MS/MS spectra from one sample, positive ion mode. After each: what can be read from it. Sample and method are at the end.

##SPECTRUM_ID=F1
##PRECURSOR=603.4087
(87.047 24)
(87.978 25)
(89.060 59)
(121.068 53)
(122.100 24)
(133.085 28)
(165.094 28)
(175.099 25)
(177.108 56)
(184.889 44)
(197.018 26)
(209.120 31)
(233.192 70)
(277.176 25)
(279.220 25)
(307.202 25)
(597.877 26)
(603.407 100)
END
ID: Ion formula probably C32H59O10+. This scan alone may not settle the call. Much of the strong signal is not assigned to this ion. RT 726 s.

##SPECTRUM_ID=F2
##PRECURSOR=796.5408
(89.059 3) "C4H9O2+"
(121.064 1) "C8H9O+"
(131.068 1) "C6H11O3+"
(133.085 6) "C6H13O3+"
(163.113 1) "C11H15O+"
(177.111 3) "C8H17O4+"
(191.110 1)
(209.118 2) "C12H17O3+"
(221.140 1)
(233.189 7)
(277.218 5)
(278.219 1)
(625.388 2)
(667.399 1)
(729.383 1)
(779.514 8) "C40H75O14+ (NH3 lost)"
(780.518 9)
(796.543 100) "precursor"
END
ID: [M+NH4]+ of C40H74O14; a weak lead is Triton X-100.13, CC(C)(C)CC(C)(C)c1ccc(OCCOCCOCCOCCOCCOCCOCCOCCOCCOCCOCCOCCOCCO)cc1 or something close to it. RT 727 s.
Structure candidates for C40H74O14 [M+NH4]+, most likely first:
- Triton X-100.13, CC(C)(C)CC(C)(C)c1ccc(OCCOCCOCCOCCOCCOCCOCCOCCOCCOCCOCCOCCOCCO)cc1, p=50%
- CCCCCCCCc1ccc(OCCOCCOCCOCCOCCOCCOCCOCCOCCOCCOCCOCCOCCO)cc1, p=11%
- none of these, p=39%

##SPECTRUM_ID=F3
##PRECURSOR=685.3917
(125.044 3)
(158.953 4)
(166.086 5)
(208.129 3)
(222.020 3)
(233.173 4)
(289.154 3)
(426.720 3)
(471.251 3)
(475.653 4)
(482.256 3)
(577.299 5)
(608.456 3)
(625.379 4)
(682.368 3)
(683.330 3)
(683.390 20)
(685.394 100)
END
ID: Ion formula probably C37H58NaO10+. This scan alone may not settle the call. RT 727 s.

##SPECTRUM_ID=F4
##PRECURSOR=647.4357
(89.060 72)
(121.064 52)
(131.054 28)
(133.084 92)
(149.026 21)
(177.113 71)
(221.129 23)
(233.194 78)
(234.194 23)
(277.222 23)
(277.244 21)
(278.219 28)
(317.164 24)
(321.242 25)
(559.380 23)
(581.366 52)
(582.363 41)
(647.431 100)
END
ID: Ion formula probably C34H63O11+. This scan alone may not settle the call. RT 727 s.

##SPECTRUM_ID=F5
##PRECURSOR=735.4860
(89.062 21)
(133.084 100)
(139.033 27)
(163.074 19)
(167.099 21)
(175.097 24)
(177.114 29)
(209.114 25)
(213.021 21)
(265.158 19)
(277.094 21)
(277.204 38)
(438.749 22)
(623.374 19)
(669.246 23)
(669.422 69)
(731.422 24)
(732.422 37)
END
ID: Ion formula probably C38H71O13+. This scan alone may not settle the call. Much of the strong signal is not assigned to this ion. RT 728 s.

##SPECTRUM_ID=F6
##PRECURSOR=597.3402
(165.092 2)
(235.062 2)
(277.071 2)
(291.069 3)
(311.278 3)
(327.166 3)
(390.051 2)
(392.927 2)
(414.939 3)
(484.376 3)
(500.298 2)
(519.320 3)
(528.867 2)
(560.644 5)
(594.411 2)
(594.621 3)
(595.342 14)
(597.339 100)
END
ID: Composition C30H54KO9+; not identified further. This ion alone may not settle the call. RT 729 s.

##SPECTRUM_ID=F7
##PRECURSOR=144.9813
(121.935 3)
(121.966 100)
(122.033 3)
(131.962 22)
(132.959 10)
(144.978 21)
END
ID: Reads as inorganic or metal-containing ion. This scan alone may not settle the call. RT 729 s.

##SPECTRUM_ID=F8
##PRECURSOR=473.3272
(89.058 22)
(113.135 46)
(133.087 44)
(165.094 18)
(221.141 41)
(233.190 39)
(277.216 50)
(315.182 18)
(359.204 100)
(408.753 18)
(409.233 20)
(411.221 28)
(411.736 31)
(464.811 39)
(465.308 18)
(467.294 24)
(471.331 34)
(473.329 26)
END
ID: Ion formula probably C29H45O5+. This scan alone may not settle the call. Much of the strong signal is not assigned to this ion. RT 732 s.

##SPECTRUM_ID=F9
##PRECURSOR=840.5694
(89.060 8) "C4H9O2+"
(90.064 1)
(119.050 2) "C8H7O+"
(133.085 9) "C6H13O3+"
(149.095 2) "C10H13O+"
(150.067 2)
(177.114 6)
(221.140 2)
(233.189 6)
(234.187 1) "C15H24NO+"
(277.217 6) "C18H29O2+"
(278.226 1)
(669.422 5)
(670.423 3)
(823.552 6)
(824.546 4)
(825.554 2)
(840.568 100) "precursor"
END
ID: Composition C42H82NO15+; not identified further. This scan alone may not settle the call. RT 733 s.

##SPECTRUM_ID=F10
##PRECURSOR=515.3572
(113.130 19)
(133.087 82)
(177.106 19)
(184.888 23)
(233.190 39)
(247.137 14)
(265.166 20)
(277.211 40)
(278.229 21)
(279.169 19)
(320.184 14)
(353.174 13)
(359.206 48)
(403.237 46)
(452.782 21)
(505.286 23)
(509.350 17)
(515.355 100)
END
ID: Ion formula probably C28H51O8+. RT 733 s.

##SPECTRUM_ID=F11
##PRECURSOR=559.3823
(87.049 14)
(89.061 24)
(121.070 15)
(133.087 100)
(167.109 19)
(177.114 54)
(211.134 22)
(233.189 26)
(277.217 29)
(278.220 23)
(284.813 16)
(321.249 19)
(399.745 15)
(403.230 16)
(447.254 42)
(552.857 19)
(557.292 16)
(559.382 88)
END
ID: Ion formula probably C30H55O9+. Much of the strong signal is not assigned to this ion. RT 734 s.

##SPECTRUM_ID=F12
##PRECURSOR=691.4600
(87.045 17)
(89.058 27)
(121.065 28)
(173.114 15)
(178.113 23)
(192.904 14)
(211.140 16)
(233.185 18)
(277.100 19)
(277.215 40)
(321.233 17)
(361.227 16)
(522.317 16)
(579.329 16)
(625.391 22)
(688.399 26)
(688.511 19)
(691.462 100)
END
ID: Ion formula probably C36H67O12+. This scan alone may not settle the call. RT 735 s.

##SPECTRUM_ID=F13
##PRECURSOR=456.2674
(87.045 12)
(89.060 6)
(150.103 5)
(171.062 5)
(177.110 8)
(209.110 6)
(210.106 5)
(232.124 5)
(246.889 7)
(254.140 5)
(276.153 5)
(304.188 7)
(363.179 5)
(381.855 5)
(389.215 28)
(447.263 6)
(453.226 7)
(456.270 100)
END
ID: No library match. Formula: undetermined. Low-mass fragments fit 89.060 C4H9O2+, 87.045 C4H7O2+. Often a marker: 89.060 (polyethylene glycol unit); isomers are possible. RT 735 s.

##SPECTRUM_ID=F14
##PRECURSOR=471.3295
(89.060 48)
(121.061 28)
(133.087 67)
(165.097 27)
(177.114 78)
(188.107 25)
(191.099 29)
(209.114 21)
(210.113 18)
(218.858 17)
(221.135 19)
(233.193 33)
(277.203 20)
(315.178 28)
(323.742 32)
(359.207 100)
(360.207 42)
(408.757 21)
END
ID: Ion formula probably C26H47O7+. This scan alone may not settle the call. Much of the strong signal is not assigned to this ion. RT 736 s.

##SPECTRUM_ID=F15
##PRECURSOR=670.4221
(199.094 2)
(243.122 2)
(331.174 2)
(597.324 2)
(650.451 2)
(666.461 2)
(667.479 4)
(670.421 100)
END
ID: Composition C28H64NO16+; not identified further. This ion alone may not settle the call. RT 739 s.

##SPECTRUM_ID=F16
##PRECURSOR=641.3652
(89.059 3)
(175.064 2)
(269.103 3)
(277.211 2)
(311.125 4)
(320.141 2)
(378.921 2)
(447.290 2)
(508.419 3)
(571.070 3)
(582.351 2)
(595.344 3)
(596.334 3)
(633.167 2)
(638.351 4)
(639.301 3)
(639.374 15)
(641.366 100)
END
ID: Composition C32H58KO10+; not identified further. This ion alone may not settle the call. RT 740 s.

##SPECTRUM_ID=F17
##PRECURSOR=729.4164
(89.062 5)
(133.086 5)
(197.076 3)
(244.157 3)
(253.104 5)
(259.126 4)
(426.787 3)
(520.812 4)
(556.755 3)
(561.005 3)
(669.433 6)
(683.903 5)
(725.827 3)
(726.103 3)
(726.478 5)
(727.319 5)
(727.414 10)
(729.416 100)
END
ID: Ion formula probably C36H66KO12+. This ion alone may not settle the call. RT 740 s.

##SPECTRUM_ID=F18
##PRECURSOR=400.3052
(89.055 8)
(113.137 3)
(119.050 3)
(121.065 23) "C8H9O+"
(133.087 8)
(165.040 3)
(165.070 6) "C13H9+"
(165.093 11)
(178.110 3)
(209.120 3)
(233.194 8)
(271.154 100) "C14H23O5+"
(272.151 6)
(277.217 4)
(278.234 3)
(383.275 47) "C22H39O5+ (NH3 lost)"
(384.285 13)
(400.303 9) "precursor"
END
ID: [M+NH4]+ of C22H38O5; best candidate, uncertain: Triton X-45(n=4), CC(C)(C)CC(C)(C)c1ccc(OCCOCCOCCOCCO)cc1. Class: Benzene and substituted derivatives. RT 742 s.
Structure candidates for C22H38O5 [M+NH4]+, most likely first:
- Triton X-45(n=4), CC(C)(C)CC(C)(C)c1ccc(OCCOCCOCCOCCO)cc1, p=66%
- CCCCCC(C)(C)c1ccc(OCCOCCOCCOCCO)cc1, p=3%
- none of these, p=31%

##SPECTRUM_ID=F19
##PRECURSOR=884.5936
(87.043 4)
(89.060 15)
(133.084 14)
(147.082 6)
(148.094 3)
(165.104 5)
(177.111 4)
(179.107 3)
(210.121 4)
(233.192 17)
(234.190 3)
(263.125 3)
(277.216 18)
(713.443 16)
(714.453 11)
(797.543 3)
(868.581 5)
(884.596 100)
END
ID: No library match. Formula: undetermined. Low-mass fragments fit 89.060 C4H9O2+, 87.043 C4H7O2+. Often a marker: 89.060 (polyethylene glycol unit); isomers are possible. RT 743 s.

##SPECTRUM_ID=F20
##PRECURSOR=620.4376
(89.060 5) "C4H9O2+"
(121.064 2) "C8H9O+"
(133.086 6) "C6H13O3+"
(147.080 2) "C10H11O+"
(165.090 2) "C10H13O2+"
(177.111 4) "C8H17O4+"
(221.137 1) "C10H21O5+"
(233.190 7)
(234.196 1)
(277.216 8) "C18H29O2+"
(278.220 2)
(321.241 2) "C20H33O3+"
(491.286 2) "C24H43O10+"
(492.289 1)
(603.411 28) "C32H59O10+ (NH3 lost)"
(604.415 9)
(605.420 2)
(620.438 100) "precursor"
END
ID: [M+NH4]+ of C32H58O10; best candidate, uncertain: Igepal CA, CC(C)(C)CC(C)(C)c1ccc(OCCOCCOCCOCCOCCOCCOCCOCCOCCO)cc1. Class: Benzene and substituted derivatives. RT 744 s.
Structure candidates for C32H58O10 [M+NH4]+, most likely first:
- Igepal CA, CC(C)(C)CC(C)(C)c1ccc(OCCOCCOCCOCCOCCOCCOCCOCCOCCO)cc1, p=60%
- CCCCCCCCc1ccc(OCCOCCOCCOCCOCCOCCOCCOCCOCCO)cc1, p=13%
- none of these, p=27%

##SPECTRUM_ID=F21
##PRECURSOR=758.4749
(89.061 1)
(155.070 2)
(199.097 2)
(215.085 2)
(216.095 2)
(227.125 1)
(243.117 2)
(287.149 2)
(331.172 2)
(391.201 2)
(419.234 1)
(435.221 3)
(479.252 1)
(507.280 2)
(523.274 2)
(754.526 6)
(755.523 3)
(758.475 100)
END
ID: Composition C32H72NO18+; not identified further. This ion alone may not settle the call. RT 745 s.

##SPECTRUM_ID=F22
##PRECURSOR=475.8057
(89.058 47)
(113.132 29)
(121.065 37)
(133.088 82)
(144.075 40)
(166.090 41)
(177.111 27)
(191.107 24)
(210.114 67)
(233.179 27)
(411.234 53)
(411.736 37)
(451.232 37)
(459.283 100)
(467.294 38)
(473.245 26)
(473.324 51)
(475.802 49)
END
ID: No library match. Formula: undetermined. Low-mass fragments fit 144.075 C5H10N3O2+, 113.132 C8H17+. RT 747 s.

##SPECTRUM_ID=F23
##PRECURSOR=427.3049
(89.060 23)
(121.065 18) "C8H9O+"
(133.078 9)
(162.914 10)
(165.090 12) "C10H13O2+"
(177.113 8)
(184.896 11)
(189.064 11)
(221.043 6)
(226.959 8)
(227.129 7) "C12H19O4+"
(231.191 9)
(233.192 13)
(277.213 6) "C18H29O2+"
(315.178 100) "C16H27O6+"
(315.213 9) "C17H31O5+"
(364.712 8)
(427.308 44) "precursor"
END
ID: Ion formula probably C24H43O6+. This ion alone may not settle the call. RT 747 s.

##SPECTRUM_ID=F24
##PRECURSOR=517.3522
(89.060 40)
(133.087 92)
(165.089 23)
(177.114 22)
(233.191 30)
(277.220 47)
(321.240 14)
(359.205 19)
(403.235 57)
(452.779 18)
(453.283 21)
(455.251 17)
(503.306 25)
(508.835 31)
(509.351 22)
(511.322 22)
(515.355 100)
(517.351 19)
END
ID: Ion formula probably C31H49O6+. This scan alone may not settle the call. Much of the strong signal is not assigned to this ion. RT 750 s.

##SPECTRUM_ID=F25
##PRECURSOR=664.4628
(89.060 5) "C4H9O2+"
(121.066 3)
(133.086 5) "C6H13O3+"
(147.079 2) "C10H11O+"
(165.093 2)
(175.098 1)
(177.111 3) "C8H17O4+"
(221.139 2) "C10H21O5+"
(233.189 6)
(234.193 1)
(277.216 7) "C18H29O2+"
(278.219 1)
(321.240 1) "C20H33O3+"
(535.309 1) "C26H47O11+"
(647.436 19) "C34H63O11+ (NH3 lost)"
(648.441 7)
(649.446 2)
(664.463 100) "precursor"
END
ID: [M+NH4]+ of C34H62O11; best candidate, uncertain: Oxtoxynol-10, CC(C)(C)CC(C)(C)c1ccc(OCCOCCOCCOCCOCCOCCOCCOCCOCCOCCO)cc1. Class: Benzene and substituted derivatives. RT 751 s.
Structure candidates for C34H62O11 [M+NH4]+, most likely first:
- Oxtoxynol-10, CC(C)(C)CC(C)(C)c1ccc(OCCOCCOCCOCCOCCOCCOCCOCCOCCOCCO)cc1, p=61%
- CCCCCCCCc1ccc(OCCOCCOCCOCCOCCOCCOCCOCCOCCOCCO)cc1, p=10%
- CCCCCC(C)(C)c1ccc(OCCOCCOCCOCCOCCOCCOCCOCCOCCOCCO)cc1, p=4%
- none of these, p=25%

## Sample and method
Source: Citrus sinensis
Acquired on: maXis 4G
Study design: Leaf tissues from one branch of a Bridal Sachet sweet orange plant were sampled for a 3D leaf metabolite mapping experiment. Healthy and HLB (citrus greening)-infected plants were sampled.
Run details: material: leaf; extract: ethanol (100%)
Study: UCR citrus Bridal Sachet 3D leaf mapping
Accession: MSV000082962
